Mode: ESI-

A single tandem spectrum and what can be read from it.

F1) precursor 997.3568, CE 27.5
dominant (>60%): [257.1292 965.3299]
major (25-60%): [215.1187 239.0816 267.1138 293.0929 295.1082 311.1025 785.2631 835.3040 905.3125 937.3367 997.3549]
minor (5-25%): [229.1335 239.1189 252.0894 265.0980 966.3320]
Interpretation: Precursor loses CH4O to 965.3299, C2H4O2 to 937.3367, C6H10O5 to 835.3040. No confident formula. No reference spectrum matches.
